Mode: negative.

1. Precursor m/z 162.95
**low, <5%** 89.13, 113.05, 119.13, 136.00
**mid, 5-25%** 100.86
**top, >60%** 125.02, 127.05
Ion formula probably C6H3Cl2O-. What was isolated is the M+2 isotope of that ion. RT 43.8 min. Energy setting: 35.

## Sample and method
Listed for the study as a whole: Jatropha curcas, blank sample
Instrument: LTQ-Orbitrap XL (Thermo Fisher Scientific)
Sample: tissue: fruit; organism: Jatropha curcas; isolate: KDRI2022_SE15_JC0004; dev stage: stage 4
Data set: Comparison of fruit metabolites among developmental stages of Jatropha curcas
